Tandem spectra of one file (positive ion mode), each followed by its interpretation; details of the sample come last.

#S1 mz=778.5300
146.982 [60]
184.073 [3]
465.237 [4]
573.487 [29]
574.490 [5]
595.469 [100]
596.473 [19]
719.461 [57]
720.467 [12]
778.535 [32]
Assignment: Ion formula probably C42H78NNaO8P+. Likely class: Glycerophospholipids. (p = 0.51). RT = 16.9 min

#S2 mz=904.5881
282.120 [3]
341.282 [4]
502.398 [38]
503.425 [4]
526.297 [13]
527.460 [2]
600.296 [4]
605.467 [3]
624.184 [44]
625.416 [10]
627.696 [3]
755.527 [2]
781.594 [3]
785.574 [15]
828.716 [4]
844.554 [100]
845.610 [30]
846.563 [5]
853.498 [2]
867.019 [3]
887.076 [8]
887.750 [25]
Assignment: Ion formula probably C47H87NO13P+. A better scan would help confirm this. RT = 17.2 min

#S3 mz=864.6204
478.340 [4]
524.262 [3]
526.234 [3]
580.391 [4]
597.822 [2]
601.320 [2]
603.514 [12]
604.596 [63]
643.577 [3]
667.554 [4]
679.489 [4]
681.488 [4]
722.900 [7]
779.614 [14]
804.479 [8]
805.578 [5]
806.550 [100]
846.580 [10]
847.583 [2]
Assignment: Ion formula probably C46H90NO11S+. A better scan would help confirm this. RT = 17.3 min

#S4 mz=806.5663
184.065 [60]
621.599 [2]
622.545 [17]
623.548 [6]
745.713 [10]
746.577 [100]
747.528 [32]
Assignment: Ion formula probably C46H81NO8P+. RT = 17.7 min

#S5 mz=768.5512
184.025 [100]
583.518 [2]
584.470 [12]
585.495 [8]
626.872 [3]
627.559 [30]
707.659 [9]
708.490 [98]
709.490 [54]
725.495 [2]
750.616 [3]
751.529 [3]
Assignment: Ion formula probably C43H79NO8P+. A better scan would help confirm this. RT = 17.7 min

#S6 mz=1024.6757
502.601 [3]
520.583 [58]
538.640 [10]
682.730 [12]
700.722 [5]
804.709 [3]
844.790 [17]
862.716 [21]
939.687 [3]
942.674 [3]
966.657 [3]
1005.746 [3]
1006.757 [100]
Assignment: Ion formula probably C52H98NO18+. A better scan would help confirm this. Some main peaks are unassigned, so the spectrum may be mixed. RT = 17.6 min

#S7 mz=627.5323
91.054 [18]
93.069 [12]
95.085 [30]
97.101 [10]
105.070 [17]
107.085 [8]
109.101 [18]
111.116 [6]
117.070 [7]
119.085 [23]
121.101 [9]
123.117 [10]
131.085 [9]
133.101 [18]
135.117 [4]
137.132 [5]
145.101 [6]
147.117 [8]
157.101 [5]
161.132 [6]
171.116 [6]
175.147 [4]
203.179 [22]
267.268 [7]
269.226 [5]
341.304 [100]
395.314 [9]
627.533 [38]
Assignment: Ion formula probably C41H71O4+. RT = 17.1 min

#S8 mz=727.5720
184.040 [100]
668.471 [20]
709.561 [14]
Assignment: Losses from the precursor: H2O to 709.561. Ion formula C41H80N2O6P+; adduct and structure open. A better scan would help confirm this. RT = 17.0 min

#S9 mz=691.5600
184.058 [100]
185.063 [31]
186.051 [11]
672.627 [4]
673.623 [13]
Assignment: Reads as inorganic or metal-containing ion. A better scan would help confirm this. (p = 0.78). RT = 17.0 min

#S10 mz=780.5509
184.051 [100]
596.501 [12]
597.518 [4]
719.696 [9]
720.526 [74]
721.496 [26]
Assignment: Ion C44H79NO8P+, likely [M+H]+ of C44H78NO8P; structure open. Likely class: Glycerophospholipids. A better scan would help confirm this. (p = 0.88). RT = 17.0 min

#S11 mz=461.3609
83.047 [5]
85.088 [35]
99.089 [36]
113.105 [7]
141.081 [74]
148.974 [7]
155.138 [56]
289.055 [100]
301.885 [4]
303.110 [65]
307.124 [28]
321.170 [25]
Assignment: Ion formula probably C29H49O4+. A better scan would help confirm this. Some main peaks are unassigned, so the spectrum may be mixed. RT = 16.4 min

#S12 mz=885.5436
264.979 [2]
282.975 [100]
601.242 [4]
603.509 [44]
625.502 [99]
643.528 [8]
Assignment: Ion C45H83NaO13P+, likely [M+Na]+ of C45H83O13P; structure open. Likely class: Glycerophospholipids. A better scan would help confirm this. (p = 0.78). RT = 17.4 min

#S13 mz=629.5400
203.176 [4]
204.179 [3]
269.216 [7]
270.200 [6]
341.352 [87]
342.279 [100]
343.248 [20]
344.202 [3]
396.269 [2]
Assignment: Ion formula probably C41H71O4+. The selected precursor is its M+2 isotope peak. RT = 17.1 min

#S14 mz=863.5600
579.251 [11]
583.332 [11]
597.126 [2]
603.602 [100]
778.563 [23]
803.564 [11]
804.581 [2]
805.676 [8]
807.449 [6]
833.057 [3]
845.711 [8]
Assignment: Ion formula probably C45H84O13P+. A better scan would help confirm this. RT = 17.3 min

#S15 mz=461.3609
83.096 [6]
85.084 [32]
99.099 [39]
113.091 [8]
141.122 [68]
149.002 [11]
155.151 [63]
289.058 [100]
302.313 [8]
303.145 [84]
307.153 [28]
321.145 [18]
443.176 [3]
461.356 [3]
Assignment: Ion formula C29H49O4+; adduct and structure open. A better scan would help confirm this. Some main peaks are unassigned, so the spectrum may be mixed. RT = 16.8 min

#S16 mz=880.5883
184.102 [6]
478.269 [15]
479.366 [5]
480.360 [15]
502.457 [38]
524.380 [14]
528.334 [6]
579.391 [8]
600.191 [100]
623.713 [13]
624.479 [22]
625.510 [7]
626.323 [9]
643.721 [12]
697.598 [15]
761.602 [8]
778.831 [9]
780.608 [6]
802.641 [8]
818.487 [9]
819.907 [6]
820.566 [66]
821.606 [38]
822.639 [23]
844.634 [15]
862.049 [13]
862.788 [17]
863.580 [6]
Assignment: Ion formula probably C45H87NO13P+. RT = 17.3 min

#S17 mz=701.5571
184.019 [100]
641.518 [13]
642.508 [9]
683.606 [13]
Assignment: Ion formula C39H78N2O6P+; adduct and structure open. A better scan would help confirm this. RT = 16.7 min

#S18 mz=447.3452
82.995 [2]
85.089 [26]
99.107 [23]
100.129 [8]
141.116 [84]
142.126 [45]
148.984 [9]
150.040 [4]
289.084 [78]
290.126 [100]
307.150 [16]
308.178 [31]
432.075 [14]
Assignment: Ion formula probably C28H47O4+. A better scan would help confirm this. Some main peaks are unassigned, so the spectrum may be mixed. RT = 16.5 min

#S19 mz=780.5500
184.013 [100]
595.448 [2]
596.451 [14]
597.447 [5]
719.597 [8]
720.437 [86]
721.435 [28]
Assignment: Ion formula probably C44H79NO8P+. A better scan would help confirm this. Some main peaks are unassigned, so the spectrum may be mixed. RT = 17.5 min

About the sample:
Sample origin: Homo sapiens
Mass spectrometer: LTQ Velos ETD
Study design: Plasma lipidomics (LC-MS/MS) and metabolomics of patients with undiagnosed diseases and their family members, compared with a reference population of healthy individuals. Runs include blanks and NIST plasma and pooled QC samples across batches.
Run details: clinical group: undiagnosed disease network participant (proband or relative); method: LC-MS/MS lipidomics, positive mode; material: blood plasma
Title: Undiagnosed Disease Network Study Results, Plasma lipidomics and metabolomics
